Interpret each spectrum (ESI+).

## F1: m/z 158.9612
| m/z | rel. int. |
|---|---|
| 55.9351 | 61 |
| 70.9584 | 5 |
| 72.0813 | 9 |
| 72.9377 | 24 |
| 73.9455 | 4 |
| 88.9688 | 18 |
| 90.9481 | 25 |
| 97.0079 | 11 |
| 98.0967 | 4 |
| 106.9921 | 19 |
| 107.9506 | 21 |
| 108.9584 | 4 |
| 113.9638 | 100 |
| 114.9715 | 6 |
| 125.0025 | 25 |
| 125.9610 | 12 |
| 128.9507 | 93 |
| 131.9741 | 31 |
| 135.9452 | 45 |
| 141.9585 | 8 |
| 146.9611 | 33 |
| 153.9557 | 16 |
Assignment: Likely inorganic or metal-containing ion. RT 0.1 min.

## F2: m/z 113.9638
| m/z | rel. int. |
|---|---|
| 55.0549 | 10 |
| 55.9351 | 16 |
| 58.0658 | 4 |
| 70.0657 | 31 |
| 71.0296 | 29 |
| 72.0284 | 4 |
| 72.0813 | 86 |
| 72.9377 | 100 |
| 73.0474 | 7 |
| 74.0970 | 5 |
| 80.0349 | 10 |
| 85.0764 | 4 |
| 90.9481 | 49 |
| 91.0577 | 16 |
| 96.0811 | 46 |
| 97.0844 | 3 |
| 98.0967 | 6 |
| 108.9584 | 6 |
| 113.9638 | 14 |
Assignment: Likely iron adduct ion: FeC2H4NO+. This scan alone may not settle the call. RT 0.1 min.

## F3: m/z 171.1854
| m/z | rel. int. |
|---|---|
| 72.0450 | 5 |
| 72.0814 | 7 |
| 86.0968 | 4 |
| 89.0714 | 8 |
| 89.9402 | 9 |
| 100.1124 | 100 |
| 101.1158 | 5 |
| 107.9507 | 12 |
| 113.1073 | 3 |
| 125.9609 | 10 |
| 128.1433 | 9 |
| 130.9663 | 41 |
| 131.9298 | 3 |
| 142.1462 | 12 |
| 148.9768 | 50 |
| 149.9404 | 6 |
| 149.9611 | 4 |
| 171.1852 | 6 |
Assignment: The ion is C10H23N2+. This scan alone may not settle the call. RT 0.1 min.

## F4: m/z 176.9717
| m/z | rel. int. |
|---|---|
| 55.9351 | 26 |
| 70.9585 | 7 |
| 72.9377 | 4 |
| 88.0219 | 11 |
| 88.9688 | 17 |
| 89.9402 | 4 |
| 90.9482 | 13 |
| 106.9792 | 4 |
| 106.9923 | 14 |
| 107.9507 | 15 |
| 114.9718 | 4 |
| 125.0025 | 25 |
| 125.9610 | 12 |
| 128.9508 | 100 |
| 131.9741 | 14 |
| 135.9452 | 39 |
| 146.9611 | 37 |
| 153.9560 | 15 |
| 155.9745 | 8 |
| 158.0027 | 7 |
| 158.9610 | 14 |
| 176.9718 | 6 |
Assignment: Likely inorganic or metal-containing ion. RT 0.1 min.

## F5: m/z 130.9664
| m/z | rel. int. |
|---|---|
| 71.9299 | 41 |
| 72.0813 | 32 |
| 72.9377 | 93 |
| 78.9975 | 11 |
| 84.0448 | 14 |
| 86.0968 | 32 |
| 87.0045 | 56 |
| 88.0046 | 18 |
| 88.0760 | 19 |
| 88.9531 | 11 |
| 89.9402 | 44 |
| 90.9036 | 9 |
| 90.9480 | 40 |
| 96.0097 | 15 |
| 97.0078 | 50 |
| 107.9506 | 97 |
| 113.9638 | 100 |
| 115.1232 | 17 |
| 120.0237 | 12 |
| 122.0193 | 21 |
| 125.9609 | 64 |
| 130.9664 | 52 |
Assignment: Likely iron adduct ion: FeC2H5NO2+. RT 0.1 min.

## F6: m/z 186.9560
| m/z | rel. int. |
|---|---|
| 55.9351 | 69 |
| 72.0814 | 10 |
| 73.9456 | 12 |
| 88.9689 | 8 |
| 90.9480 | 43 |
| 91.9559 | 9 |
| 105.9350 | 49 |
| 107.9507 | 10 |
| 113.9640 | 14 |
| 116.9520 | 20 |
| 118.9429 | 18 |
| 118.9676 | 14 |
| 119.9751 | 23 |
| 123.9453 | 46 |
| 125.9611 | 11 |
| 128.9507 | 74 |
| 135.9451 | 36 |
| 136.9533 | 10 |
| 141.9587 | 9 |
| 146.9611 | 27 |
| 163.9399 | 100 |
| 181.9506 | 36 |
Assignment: Likely inorganic or metal-containing ion. RT 0.1 min.

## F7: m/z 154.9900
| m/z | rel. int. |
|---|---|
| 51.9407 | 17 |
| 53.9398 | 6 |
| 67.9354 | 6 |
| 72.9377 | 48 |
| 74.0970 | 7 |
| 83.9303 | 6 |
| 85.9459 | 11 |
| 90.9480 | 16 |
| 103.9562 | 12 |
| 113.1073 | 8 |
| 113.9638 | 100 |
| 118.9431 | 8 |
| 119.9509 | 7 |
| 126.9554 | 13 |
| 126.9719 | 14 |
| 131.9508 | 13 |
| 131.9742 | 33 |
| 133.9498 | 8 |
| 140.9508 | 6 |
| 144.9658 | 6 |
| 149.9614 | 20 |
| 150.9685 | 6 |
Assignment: Likely inorganic or metal-containing ion. RT 0.1 min.

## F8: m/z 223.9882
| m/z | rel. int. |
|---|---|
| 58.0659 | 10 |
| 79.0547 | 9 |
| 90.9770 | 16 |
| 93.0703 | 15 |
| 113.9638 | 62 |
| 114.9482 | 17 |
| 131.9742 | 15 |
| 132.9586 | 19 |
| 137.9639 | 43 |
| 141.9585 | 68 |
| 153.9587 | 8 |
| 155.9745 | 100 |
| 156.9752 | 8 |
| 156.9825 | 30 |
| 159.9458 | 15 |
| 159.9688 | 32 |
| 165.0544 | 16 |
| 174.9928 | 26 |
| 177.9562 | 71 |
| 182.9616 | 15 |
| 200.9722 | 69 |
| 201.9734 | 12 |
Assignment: Likely inorganic or metal-containing ion. RT 0.1 min.

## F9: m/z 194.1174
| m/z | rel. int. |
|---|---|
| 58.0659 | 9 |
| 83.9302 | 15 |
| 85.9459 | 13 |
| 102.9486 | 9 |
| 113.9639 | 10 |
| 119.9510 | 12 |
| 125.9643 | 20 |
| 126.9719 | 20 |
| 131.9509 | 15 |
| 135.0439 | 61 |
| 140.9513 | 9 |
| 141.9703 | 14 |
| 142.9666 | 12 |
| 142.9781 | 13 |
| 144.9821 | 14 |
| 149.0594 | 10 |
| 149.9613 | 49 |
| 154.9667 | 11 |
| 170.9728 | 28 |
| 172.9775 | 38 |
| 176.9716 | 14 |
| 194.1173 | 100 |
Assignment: Best ion formula, uncertain: C11H16NO2+. This scan alone may not settle the call. Much of the strong signal is not assigned to this ion. RT 0.1 min.

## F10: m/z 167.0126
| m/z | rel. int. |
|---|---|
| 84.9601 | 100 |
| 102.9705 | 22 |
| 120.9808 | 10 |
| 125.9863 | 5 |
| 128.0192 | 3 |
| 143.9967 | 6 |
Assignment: Likely inorganic or metal-containing ion. RT 0.2 min.

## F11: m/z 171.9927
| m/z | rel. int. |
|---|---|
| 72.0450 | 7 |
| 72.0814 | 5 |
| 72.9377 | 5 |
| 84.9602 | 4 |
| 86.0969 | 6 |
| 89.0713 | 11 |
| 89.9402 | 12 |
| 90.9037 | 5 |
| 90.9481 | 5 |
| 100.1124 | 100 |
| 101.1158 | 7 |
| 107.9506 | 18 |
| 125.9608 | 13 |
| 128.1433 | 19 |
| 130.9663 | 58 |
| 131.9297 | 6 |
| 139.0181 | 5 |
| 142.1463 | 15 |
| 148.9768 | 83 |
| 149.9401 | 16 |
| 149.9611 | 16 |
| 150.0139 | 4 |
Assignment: Likely inorganic or metal-containing ion. RT 0.2 min.

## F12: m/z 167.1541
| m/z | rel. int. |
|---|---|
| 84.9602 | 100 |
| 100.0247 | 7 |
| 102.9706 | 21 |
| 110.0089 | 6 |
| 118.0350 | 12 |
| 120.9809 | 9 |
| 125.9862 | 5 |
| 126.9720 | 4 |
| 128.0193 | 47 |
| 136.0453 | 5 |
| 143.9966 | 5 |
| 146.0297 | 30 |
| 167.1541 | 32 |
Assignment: Best ion formula, uncertain: C10H19N2+. The call may need more than this one scan. Much of the strong signal is not assigned to this ion. RT 0.2 min.

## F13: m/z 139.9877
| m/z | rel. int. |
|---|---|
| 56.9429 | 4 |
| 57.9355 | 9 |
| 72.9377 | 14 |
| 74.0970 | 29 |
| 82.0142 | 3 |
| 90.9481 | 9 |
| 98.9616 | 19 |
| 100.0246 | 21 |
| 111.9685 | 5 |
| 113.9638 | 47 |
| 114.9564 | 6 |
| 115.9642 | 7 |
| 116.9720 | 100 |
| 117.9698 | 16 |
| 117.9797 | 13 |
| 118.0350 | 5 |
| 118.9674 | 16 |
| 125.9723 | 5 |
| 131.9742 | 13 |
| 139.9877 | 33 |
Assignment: Likely inorganic or metal-containing ion. RT 0.2 min.

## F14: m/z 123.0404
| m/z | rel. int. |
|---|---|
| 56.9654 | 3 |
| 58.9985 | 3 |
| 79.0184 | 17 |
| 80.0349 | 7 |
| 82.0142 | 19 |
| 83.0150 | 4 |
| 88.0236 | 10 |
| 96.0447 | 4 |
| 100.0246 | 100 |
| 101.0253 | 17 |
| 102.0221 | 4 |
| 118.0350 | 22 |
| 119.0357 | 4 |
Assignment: Likely magnesium adduct ion: MgC4H7N2O+. RT 0.2 min.

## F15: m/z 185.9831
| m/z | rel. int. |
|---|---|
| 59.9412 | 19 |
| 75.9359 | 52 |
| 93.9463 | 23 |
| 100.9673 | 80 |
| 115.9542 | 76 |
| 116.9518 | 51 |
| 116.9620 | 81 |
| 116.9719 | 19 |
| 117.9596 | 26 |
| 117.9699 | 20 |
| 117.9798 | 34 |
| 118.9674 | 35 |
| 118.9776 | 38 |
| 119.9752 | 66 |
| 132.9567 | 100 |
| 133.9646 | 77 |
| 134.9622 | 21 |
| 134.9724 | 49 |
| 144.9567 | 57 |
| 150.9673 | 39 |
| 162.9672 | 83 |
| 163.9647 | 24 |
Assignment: Likely inorganic or metal-containing ion. RT 0.2 min.

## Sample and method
MS platform: Q Exactive
Run type: blank
Dataset: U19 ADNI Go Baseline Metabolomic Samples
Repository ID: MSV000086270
